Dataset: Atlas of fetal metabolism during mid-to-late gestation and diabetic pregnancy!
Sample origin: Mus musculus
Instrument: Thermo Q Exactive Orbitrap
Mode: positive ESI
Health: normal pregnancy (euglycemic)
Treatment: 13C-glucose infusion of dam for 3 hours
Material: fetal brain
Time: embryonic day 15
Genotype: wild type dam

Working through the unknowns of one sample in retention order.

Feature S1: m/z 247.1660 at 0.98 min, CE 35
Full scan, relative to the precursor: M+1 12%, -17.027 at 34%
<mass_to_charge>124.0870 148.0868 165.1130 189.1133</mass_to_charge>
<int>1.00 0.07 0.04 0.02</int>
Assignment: Tentative composition C12H19N6+. Estimated probability 0.74.
Peak formulas, by exact mass: 124.0870 C6H10N3+ | 148.0868 C8H10N3+ (loss of C4H9N3) | 165.1130 C8H13N4+ (loss of C4H6N2)

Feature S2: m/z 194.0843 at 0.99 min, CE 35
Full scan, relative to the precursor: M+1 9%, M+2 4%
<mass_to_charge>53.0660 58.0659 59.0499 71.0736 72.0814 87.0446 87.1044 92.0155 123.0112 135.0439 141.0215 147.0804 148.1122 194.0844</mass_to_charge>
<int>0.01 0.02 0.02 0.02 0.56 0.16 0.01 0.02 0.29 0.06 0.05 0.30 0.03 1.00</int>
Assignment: Ion C7H16NO3S+, likely [M+H-H2O]+ of C7H17NO4S; structure open. A better scan would help confirm this. Estimated probability 0.71.
Ranked candidates for C7H17NO4S [M+H-H2O]+: 3-[2-hydroxypropyl(methyl)amino]propane-1-sulfonic acid, CC(O)CN(C)CCCS(=O)(=O)O (32%) | other (68%)
Peak formulas, by exact mass: 72.0814 C4H10N+ | 87.0446 C4H7O2+ | 123.0112 C3H7O3S+ (loss of C4H9N) | 194.0844 C7H16NO3S+ (precursor)

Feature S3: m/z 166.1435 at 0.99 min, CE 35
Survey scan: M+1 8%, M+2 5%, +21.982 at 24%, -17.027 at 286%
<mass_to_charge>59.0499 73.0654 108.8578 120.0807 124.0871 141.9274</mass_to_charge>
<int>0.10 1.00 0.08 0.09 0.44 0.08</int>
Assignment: Ion C7H20NO3+, likely [M+NH4]+ of C7H16O3; structure open. Class: Organooxygen compounds. Estimated probability 0.78.
Peak formulas, by exact mass: 59.0499 C3H7O+ | 73.0654 C4H9O+ (loss of C3H11NO2)

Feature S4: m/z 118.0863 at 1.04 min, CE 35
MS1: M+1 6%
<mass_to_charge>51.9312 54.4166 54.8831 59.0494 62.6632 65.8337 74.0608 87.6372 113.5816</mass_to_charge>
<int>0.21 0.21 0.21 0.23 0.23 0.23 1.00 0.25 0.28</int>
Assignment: The ion is C5H12NO2+. Some main peaks are unassigned, so the spectrum may be mixed.

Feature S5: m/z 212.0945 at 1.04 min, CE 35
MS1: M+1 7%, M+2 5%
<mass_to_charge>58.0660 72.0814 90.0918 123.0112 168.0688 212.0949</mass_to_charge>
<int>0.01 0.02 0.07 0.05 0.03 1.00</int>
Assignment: The ion is C7H18NO4S+. Class: Organic sulfonic acids and derivatives. Estimated probability 1.00.
Ranked candidates for C7H17NO4S [M+H]+: C[N+](C)(CCO)CCCS(=O)(=O)[O-] (30%) | other (70%)
Peak formulas, by exact mass: 58.0660 C3H8N+ | 72.0814 C4H10N+ | 90.0918 C4H12NO+ | 123.0112 C3H7O3S+ (loss of C4H11NO) | 168.0688 C5H14NO3S+ (loss of C2H4O) | 212.0949 C7H18NO4S+ (precursor)

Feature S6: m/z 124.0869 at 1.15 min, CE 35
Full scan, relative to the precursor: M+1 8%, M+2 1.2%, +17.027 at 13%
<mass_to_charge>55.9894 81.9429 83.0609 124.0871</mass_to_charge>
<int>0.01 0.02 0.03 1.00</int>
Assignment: Tentative composition C6H10N3+.

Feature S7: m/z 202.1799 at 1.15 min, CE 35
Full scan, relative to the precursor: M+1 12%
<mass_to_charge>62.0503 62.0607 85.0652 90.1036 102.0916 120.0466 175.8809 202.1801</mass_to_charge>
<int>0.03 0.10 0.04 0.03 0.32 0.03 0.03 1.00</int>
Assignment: Likely 4-Hydroxy-1-(2-hydroxyethyl)-2,2,6,6-tetramethylpiperidine, CC1(C)CC(O)CC(C)(C)N1CCO (C11H23NO2, [M+H]+). Class: Piperidines. Estimated probability 0.76.
Ranked candidates for C11H23NO2 [M+H]+: 4-Hydroxy-1-(2-hydroxyethyl)-2,2,6,6-tetramethylpiperidine, CC1(C)CC(O)CC(C)(C)N1CCO (76%) | 1-(2-hydroxyethyl)-2,2,5,6-tetramethylpiperidin-4-ol, CC1C(O)CC(C)(C)N(CCO)C1C (4%) | 1-(2-hydroxyethyl)-2,2,5,5-tetramethylpiperidin-4-ol, CC1(C)CN(CCO)C(C)(C)CC1O (4%) | other (16%)
Peak formulas, by exact mass: 62.0607 C2H8NO+ | 85.0652 C5H9O+ | 102.0916 C5H12NO+ | 202.1801 C11H24NO2+ (precursor)

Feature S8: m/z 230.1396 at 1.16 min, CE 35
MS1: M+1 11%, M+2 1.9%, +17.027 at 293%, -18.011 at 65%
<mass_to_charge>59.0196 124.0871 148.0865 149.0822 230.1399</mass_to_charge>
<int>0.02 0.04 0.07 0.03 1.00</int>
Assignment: The ion is C12H16N5+. Class: Diazines. A better scan would help confirm this. Estimated probability 0.96.
Peak formulas, by exact mass: 124.0871 C6H10N3+ | 148.0865 C8H10N3+ (loss of C4H6N2) | 149.0822 C7H9N4+ (loss of C5H7N) | 230.1399 C12H16N5+ (precursor)

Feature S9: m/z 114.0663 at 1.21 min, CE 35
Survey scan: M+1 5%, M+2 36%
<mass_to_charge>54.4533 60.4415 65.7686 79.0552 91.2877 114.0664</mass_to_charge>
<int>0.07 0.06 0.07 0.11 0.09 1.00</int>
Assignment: Tentative composition C4H8N3O+. A better scan would help confirm this.

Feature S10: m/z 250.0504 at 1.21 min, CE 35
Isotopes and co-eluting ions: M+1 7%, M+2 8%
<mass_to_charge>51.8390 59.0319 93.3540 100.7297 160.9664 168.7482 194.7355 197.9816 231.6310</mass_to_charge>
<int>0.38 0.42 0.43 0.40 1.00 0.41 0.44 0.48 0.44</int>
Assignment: The ion is C7H17KNO4S+. This ion alone may not settle the call. Some main peaks are unassigned, so the spectrum may be mixed.

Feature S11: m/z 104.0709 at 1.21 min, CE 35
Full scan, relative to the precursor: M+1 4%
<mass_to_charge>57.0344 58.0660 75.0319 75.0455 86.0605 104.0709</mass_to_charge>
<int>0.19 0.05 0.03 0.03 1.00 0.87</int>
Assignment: [M+H]+ of C4H9NO2; a weak lead is 3-aminoisobutanoic acid, CC(CN)C(=O)O or something close to it. Estimated probability 0.70.
Ranked candidates for C4H9NO2 [M+H]+: 3-aminoisobutanoic acid, CC(CN)C(=O)O (40%) | other (60%)
Peak formulas, by exact mass: 57.0344 C3H5O+ (loss of CH5NO) | 58.0660 C3H8N+ (loss of CH2O2) | 86.0605 C4H8NO+ (loss of H2O) | 104.0709 C4H10NO2+ (precursor)

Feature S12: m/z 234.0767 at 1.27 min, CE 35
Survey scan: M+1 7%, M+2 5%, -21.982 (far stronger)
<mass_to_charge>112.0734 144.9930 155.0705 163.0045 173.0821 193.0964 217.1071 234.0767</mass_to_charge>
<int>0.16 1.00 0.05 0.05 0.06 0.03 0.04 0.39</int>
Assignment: Tentatively C[N+](C)(CCO)CCCS(=O)(=O)[O-] (C7H17NO4S, [M+Na]+). Class: Organic sulfonic acids and derivatives. Estimated probability 0.59.
Ranked candidates for C7H17NO4S [M+Na]+: C[N+](C)(CCO)CCCS(=O)(=O)[O-] (59%) | other (41%)
Peak formulas, by exact mass: 112.0734 C4H11NNaO+ | 144.9930 C3H6NaO3S+ (loss of C4H11NO) | 163.0045 C3H8NaO4S+ (loss of C4H9N) | 234.0767 C7H17NNaO4S+ (precursor)

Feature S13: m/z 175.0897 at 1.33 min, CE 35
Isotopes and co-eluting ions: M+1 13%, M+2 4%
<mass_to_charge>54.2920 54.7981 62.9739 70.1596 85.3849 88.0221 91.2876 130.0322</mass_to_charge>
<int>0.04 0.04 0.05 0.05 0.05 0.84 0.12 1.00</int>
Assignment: Tentative composition C7H15N2OS+. Estimated probability 0.57.
Peak formulas, by exact mass: 88.0221 C3H6NS+ (loss of C4H9NO) | 130.0322 C5H8NOS+ (loss of C2H7N)

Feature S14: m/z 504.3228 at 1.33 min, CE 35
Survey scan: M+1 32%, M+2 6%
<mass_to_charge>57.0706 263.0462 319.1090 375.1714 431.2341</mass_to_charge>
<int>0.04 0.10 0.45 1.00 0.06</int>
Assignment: Tentatively CC(C)(C)c1cc2c(c(C(C)(C)C)c1)OP(=O)(O)Oc1c(cc(C(C)(C)C)cc1C(C)(C)C)C2 (C29H43O4P, [M+NH4]+). Estimated probability 0.61.
Ranked candidates for C29H43O4P [M+NH4]+: CC(C)(C)c1cc2c(c(C(C)(C)C)c1)OP(=O)(O)Oc1c(cc(C(C)(C)C)cc1C(C)(C)C)C2 (61%) | other (39%)
Peak formulas, by exact mass: 57.0706 C4H9+ | 263.0462 C13H12O4P+ | 319.1090 C17H20O4P+ | 375.1714 C21H28O4P+ | 431.2341 C25H36O4P+ (loss of C4H11N)

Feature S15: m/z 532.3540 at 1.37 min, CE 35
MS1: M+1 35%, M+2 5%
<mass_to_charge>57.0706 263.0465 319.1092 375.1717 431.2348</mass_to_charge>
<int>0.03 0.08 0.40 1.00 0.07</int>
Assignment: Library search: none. Candidate ion formulas, none certain: C31H51NO4P+ (score 0.82, explains 95%). The first would be C31H50NO4P as [M+H]+. Under C31H51NO4P+: fragment formulas: 431.2348 C25H36O4P+, 375.1717 C21H28O4P+, 319.1092 C17H20O4P+, 263.0465 C13H12O4P+.

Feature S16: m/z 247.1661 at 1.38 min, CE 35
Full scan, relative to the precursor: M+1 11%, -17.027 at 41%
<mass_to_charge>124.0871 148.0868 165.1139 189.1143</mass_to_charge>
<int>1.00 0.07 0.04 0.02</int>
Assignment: Tentative composition C12H19N6+. Estimated probability 0.74.
Peak formulas, by exact mass: 124.0871 C6H10N3+ | 148.0868 C8H10N3+ (loss of C4H9N3)

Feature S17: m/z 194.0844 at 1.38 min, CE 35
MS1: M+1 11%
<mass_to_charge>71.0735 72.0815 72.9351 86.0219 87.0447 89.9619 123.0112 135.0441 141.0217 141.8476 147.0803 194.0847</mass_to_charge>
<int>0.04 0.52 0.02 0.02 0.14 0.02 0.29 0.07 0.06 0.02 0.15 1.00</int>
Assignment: Ion C7H16NO3S+, likely [M+H-H2O]+ of C7H17NO4S; structure open. A better scan would help confirm this. Estimated probability 0.71.
Ranked candidates for C7H17NO4S [M+H-H2O]+: 3-[2-hydroxypropyl(methyl)amino]propane-1-sulfonic acid, CC(O)CN(C)CCCS(=O)(=O)O (32%) | other (68%)
Peak formulas, by exact mass: 72.0815 C4H10N+ | 87.0447 C4H7O2+ | 123.0112 C3H7O3S+ (loss of C4H9N) | 194.0847 C7H16NO3S+ (precursor)

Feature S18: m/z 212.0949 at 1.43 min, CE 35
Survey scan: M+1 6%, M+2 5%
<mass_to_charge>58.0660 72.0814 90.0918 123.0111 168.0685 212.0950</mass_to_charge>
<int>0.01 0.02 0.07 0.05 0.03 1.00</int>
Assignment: The ion is C7H18NO4S+. Class: Organic sulfonic acids and derivatives. Estimated probability 1.00.
Ranked candidates for C7H17NO4S [M+H]+: C[N+](C)(CCO)CCCS(=O)(=O)[O-] (30%) | other (70%)
Peak formulas, by exact mass: 58.0660 C3H8N+ | 72.0814 C4H10N+ | 90.0918 C4H12NO+ | 123.0111 C3H7O3S+ (loss of C4H11NO) | 168.0685 C5H14NO3S+ (loss of C2H4O) | 212.0950 C7H18NO4S+ (precursor)

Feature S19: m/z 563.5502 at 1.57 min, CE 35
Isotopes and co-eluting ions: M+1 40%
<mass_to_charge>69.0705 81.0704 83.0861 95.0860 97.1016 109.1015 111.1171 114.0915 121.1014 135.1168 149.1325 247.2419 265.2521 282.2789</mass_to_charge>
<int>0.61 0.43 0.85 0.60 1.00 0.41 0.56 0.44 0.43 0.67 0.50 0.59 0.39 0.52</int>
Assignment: Tentatively the lipid FA 18:1 amide (C18H35NO, [2M+H]+). This ion alone may not settle the call. Estimated probability 0.70.
Peak formulas, by exact mass: 69.0705 C5H9+ | 81.0704 C6H9+ | 83.0861 C6H11+ | 95.0860 C7H11+ | 97.1016 C7H13+ | 109.1015 C8H13+ | 111.1171 C8H15+ | 114.0915 C6H12NO+ | 121.1014 C9H13+ | 135.1168 C10H15+ | 149.1325 C11H17+ | 247.2419 C18H31+ | 265.2521 C18H33O+ | 282.2789 C18H36NO+

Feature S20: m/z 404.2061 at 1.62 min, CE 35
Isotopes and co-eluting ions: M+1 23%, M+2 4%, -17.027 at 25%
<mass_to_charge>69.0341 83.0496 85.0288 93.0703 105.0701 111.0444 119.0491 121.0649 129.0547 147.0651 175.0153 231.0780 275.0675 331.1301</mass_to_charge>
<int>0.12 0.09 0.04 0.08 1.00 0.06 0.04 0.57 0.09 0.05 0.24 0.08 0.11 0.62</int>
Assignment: [M+NH4]+ of C22H26O6; a weak lead is Cc1ccc(C2OC3COC(c4ccc(C)cc4)OC3C(C(O)CO)O2)cc1 or something close to it. Estimated probability 0.51.
Ranked candidates for C22H26O6 [M+NH4]+: Cc1ccc(C2OC3COC(c4ccc(C)cc4)OC3C(C(O)CO)O2)cc1 (28%) | Cc1ccc(C2OCC(C(O)C(O)C3COC(c4ccc(C)cc4)O3)O2)cc1 (12%) | Cc1ccccc1C1OC2COC(c3ccccc3C)OC2C(C(O)CO)O1 (5%) | Cc1ccccc1C1(C)OC2COC(c3ccccc3)OC2C(C(O)CO)O1 (5%) | Cc1ccc(C2OCC(C3OC(c4ccc(C)cc4)OC3C(O)CO)O2)cc1 (4%) | other (46%)
Peak formulas, by exact mass: 69.0341 C4H5O+ | 83.0496 C5H7O+ | 93.0703 C7H9+ | 105.0701 C8H9+ | 111.0444 C6H7O2+ | 119.0491 C8H7O+ | 121.0649 C8H9O+ | 129.0547 C6H9O3+ | 147.0651 C6H11O4+

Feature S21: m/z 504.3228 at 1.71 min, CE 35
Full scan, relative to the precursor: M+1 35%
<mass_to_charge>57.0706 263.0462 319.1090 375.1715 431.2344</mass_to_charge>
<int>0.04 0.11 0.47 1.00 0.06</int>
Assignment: Tentatively CC(C)(C)c1cc2c(c(C(C)(C)C)c1)OP(=O)(O)Oc1c(cc(C(C)(C)C)cc1C(C)(C)C)C2 (C29H43O4P, [M+NH4]+). Estimated probability 0.62.
Ranked candidates for C29H43O4P [M+NH4]+: CC(C)(C)c1cc2c(c(C(C)(C)C)c1)OP(=O)(O)Oc1c(cc(C(C)(C)C)cc1C(C)(C)C)C2 (62%) | other (38%)
Peak formulas, by exact mass: 57.0706 C4H9+ | 263.0462 C13H12O4P+ | 319.1090 C17H20O4P+ | 375.1715 C21H28O4P+ | 431.2344 C25H36O4P+ (loss of C4H11N)

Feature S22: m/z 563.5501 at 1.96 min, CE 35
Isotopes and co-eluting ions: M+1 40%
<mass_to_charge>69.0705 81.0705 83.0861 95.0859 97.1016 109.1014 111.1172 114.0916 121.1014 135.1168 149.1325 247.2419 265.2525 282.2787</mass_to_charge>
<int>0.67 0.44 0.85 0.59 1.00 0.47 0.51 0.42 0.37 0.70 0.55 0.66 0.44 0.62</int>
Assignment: The ion is C36H71N2O2+. A better scan would help confirm this. Estimated probability 0.98.
Peak formulas, by exact mass: 69.0705 C5H9+ | 81.0705 C6H9+ | 83.0861 C6H11+ | 95.0859 C7H11+ | 97.1016 C7H13+ | 109.1014 C8H13+ | 111.1172 C8H15+ | 114.0916 C6H12NO+ | 121.1014 C9H13+ | 135.1168 C10H15+ | 149.1325 C11H17+ | 247.2419 C18H31+ | 265.2525 C18H33O+ | 282.2787 C18H36NO+

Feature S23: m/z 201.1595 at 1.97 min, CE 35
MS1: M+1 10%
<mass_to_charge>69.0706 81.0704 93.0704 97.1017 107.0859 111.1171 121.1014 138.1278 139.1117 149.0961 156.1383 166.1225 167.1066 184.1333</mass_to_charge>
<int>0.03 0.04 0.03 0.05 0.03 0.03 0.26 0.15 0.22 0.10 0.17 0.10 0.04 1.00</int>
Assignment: Tentatively decanediamide, NC(=O)CCCCCCCCC(N)=O (C10H20N2O2, [M+H]+). Class: Fatty Acyls. Estimated probability 0.63.
Ranked candidates for C10H20N2O2 [M+H]+: decanediamide, NC(=O)CCCCCCCCC(N)=O (63%) | 2-methylnonanediamide, CC(CCCCCCC(N)=O)C(N)=O (3%) | other (34%)
Peak formulas, by exact mass: 97.1017 C7H13+ | 121.1014 C9H13+ (loss of CH8N2O2) | 138.1278 C9H16N+ (loss of CH5NO2) | 139.1117 C9H15O+ (loss of CH6N2O) | 156.1383 C9H18NO+ (loss of CH3NO) | 166.1225 C10H16NO+ (loss of H2O + NH3) | 184.1333 C10H18NO2+ (loss of NH3)

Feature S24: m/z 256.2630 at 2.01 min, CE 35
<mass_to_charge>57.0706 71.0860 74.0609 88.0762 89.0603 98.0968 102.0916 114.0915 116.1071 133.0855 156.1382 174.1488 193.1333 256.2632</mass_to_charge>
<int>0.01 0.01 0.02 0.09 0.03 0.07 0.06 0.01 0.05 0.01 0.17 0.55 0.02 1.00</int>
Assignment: The ion is C16H34NO+. The spectrum may be mixed.

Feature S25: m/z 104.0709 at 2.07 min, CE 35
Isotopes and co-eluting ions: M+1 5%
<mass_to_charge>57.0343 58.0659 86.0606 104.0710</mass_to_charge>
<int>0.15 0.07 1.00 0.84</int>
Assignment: [M+H]+ of C4H9NO2; a weak lead is 3-aminoisobutanoic acid, CC(CN)C(=O)O or something close to it. Estimated probability 0.70.
Ranked candidates for C4H9NO2 [M+H]+: 3-aminoisobutanoic acid, CC(CN)C(=O)O (40%) | other (60%)
Peak formulas, by exact mass: 57.0343 C3H5O+ (loss of CH5NO) | 58.0659 C3H8N+ (loss of CH2O2) | 86.0606 C4H8NO+ (loss of H2O) | 104.0710 C4H10NO2+ (precursor)

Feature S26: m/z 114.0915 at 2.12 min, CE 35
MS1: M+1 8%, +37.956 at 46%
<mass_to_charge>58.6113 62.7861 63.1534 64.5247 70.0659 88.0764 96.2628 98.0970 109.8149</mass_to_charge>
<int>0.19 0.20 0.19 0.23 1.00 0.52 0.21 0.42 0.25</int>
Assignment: Ion C6H12NO+, likely [M+H]+ of C6H11NO; structure open.

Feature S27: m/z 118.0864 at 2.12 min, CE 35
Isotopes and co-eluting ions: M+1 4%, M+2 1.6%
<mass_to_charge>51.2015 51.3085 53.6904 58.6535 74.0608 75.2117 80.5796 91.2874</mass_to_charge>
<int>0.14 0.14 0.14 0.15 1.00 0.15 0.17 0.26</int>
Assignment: The ion is C5H12NO2+. A better scan would help confirm this. Some main peaks are unassigned, so the spectrum may be mixed.

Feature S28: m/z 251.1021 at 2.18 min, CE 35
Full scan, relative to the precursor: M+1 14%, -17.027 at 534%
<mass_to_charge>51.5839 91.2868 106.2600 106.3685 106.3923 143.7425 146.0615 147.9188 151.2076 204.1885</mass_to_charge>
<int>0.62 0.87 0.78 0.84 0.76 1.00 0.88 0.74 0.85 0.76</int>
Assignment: Tentative composition C12H15N2O4+. A better scan would help confirm this. Some main peaks are unassigned, so the spectrum may be mixed.

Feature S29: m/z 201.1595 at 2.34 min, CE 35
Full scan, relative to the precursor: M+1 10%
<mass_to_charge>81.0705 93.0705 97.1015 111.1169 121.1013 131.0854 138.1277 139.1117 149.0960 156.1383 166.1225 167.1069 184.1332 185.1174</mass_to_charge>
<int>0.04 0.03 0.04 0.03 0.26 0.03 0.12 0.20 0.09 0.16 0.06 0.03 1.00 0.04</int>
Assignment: Tentatively decanediamide, NC(=O)CCCCCCCCC(N)=O (C10H20N2O2, [M+H]+). Class: Fatty Acyls. Estimated probability 0.63.
Ranked candidates for C10H20N2O2 [M+H]+: decanediamide, NC(=O)CCCCCCCCC(N)=O (63%) | 2-methylnonanediamide, CC(CCCCCCC(N)=O)C(N)=O (3%) | other (34%)
Peak formulas, by exact mass: 97.1015 C7H13+ | 121.1013 C9H13+ (loss of CH8N2O2) | 138.1277 C9H16N+ (loss of CH5NO2) | 139.1117 C9H15O+ (loss of CH6N2O) | 156.1383 C9H18NO+ (loss of CH3NO) | 166.1225 C10H16NO+ (loss of H2O + NH3) | 184.1332 C10H18NO2+ (loss of NH3)
